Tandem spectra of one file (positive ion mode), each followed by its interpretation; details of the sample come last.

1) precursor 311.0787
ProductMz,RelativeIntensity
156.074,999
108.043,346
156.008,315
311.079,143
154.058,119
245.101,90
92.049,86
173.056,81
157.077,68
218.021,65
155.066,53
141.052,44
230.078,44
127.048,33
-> [M+H]+ of C12H14N4O4S, probably Sulfadimethoxine, COc1cc(NS(=O)(=O)c2ccc(N)cc2)nc(OC)n1. Some main peaks are unassigned, so the spectrum may be mixed. tR 3.9 min.

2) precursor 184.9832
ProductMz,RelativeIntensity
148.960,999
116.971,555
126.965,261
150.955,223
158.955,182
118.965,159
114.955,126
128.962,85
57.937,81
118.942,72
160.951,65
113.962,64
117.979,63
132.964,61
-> Likely inorganic or metal-containing ion. (p = 0.80). tR 12.2 min.

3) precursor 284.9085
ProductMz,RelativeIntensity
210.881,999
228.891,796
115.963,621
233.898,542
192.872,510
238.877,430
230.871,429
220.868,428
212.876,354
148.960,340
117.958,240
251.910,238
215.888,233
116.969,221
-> Likely inorganic or metal-containing ion. (p = 0.80). tR 11.1 min.

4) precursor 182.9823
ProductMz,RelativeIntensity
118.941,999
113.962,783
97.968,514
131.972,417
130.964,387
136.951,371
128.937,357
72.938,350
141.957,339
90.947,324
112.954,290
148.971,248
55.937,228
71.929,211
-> Likely inorganic or metal-containing ion. (p = 0.80). tR 12.4 min.

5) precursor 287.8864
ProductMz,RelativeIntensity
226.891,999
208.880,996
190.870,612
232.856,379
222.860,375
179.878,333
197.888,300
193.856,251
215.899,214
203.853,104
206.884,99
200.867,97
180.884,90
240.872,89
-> Likely inorganic or metal-containing ion. (p = 0.80). tR 12.4 min.

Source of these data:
MS platform: impact
Study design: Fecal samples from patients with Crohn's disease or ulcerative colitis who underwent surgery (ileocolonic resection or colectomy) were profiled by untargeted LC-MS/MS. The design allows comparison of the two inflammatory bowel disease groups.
Run details: run type: blank
Dataset: SEED Grants - IBD Fecal
